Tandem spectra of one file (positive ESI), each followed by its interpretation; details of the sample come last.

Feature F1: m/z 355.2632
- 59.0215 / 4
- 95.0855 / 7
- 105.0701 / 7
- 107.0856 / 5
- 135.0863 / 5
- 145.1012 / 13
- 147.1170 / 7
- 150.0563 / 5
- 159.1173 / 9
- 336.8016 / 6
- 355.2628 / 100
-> The ion is C24H35O2+. RT = 5.9 min.
Chance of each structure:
- Apocholic acid, CC(CCC(=O)O)C1CCC2=C3CCC4CC(O)CCC4(C)C3CC(O)C21C as [M+H-2H2O]+ (28%)
- C=C(C)C1=CCC2C3CC=C4CC(OC(C)=O)CCC4(C)C3CCC12C as [M+H]+ (4%)
- something else (68%)
Peak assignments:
- 95.0855: C7H11+
- 105.0701: C8H9+
- 107.0856: C8H11+
- 145.1012: C11H13+
- 147.1170: C11H15+
- 159.1173: C12H15+ (C12H20O2 lost)
- 355.2628: C24H35O2+ (precursor)

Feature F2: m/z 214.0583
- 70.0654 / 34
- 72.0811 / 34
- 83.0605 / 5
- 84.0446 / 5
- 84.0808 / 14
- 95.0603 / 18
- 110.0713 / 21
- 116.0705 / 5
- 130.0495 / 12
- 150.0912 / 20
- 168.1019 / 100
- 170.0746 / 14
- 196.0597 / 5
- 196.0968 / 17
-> Best ion formula, uncertain: C6H13KN3O3+. This scan alone may not settle the call. RT = 0.3 min

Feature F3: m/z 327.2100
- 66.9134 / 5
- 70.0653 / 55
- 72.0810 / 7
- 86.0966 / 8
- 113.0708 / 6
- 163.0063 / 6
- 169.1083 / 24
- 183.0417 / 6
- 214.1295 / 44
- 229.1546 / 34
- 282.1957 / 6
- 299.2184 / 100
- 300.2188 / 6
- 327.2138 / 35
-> By mass alone: 113.0708 C5H9N2O+, 86.0966 C5H12N+, 72.0810 C4H10N+, 70.0653 C4H8N+. No confident formula. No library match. RT = 2.3 min

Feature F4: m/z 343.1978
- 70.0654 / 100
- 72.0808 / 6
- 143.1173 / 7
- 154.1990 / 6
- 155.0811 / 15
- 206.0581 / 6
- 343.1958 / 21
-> Ion C15H27N4O5+, likely [M+H]+ of C15H26N4O5; structure open. This scan alone may not settle the call. RT = 1.2 min.
Chance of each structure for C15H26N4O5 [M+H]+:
- CC(NC(=O)C1CCCN1C(=O)CNC(=O)C(N)C(C)C)C(=O)O (in silico) (19%)
- something else (81%)
Peak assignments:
- 70.0654: C4H8N+
- 72.0808: C4H10N+
- 143.1173: C7H15N2O+
- 155.0811: C7H11N2O2+ (C8H16N2O3 lost)
- 343.1958: C15H27N4O5+ (precursor)

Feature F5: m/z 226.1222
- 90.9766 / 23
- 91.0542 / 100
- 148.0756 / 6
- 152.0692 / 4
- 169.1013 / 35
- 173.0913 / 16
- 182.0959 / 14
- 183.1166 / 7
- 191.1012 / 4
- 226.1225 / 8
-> Best ion formula, uncertain: C15H16NO+. The call may need more than this one scan. RT = 5.1 min.
Peak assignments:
- 91.0542: C7H7+ (C8H9NO lost)
- 148.0756: C9H10NO+ (C6H6 lost)
- 169.1013: C13H13+ (C2H3NO lost)
- 182.0959: C13H12N+ (C2H4O lost)
- 183.1166: C14H15+ (HNCO lost)
- 226.1225: C15H16NO+ (precursor)

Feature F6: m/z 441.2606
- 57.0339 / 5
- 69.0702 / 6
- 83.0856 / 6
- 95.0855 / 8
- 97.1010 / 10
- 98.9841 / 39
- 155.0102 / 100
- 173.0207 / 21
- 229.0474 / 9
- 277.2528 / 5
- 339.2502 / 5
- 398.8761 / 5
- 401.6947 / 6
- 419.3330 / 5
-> Tentatively the lipid LPG O-14:1 (C20H41O8P, [M+H]+). RT = 6.0 min.
Peak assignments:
- 57.0339: C3H5O+
- 69.0702: C5H9+
- 83.0856: C6H11+
- 95.0855: C7H11+
- 97.1010: C7H13+
- 98.9841: H4O4P+
- 155.0102: C3H8O5P+
- 173.0207: C3H10O6P+
- 229.0474: C6H14O7P+
- 277.2528: C19H33O+ (CH9O7P lost)

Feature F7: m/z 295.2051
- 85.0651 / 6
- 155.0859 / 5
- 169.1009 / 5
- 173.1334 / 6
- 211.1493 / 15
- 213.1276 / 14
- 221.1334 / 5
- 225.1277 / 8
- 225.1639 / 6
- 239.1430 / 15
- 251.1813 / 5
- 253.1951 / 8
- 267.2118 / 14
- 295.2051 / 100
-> The ion is C21H27O+. RT = 4.1 min.
Peak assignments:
- 85.0651: C5H9O+
- 155.0859: C12H11+ (C9H16O lost)
- 169.1009: C13H13+ (C8H14O lost)
- 213.1276: C15H17O+ (C6H10 lost)
- 221.1334: C17H17+ (C4H10O lost)
- 225.1277: C16H17O+ (C5H10 lost)
- 225.1639: C17H21+ (C4H6O lost)
- 239.1430: C17H19O+ (C4H8 lost)
- 253.1951: C19H25+ (C2H2O lost)
- 295.2051: C21H27O+ (precursor)

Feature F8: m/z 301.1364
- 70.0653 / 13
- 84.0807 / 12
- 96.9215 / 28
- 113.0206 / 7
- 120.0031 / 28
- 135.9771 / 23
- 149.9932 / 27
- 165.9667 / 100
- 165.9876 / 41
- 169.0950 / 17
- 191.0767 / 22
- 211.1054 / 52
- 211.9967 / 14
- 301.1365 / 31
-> The ion is C11H22N2NaO6+. Another ion of the same compound would help confirm this. RT = 0.2 min

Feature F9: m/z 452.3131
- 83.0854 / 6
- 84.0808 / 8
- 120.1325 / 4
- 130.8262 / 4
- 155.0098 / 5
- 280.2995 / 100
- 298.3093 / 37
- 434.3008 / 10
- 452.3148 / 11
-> Tentatively the lipid LPE O-17:1 (C22H46NO6P, [M+H]+). RT = 6.7 min.
Peak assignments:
- 83.0854: C6H11+
- 84.0808: C5H10N+
- 155.0098: C3H8O5P+
- 280.2995: C19H38N+ (C3H9O6P lost)
- 298.3093: C19H40NO+ (C3H7O5P lost)
- 452.3148: C22H47NO6P+ (precursor)

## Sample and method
Organism or sample type: Rattus
Mass spectrometer: Q Exactive
Preparation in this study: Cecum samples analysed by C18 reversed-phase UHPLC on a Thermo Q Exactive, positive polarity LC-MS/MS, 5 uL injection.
Material: cecum
Method: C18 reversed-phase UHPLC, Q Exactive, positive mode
Title: SEED - Rat Cecum
Keywords: SEED, CMI, rat, cecum
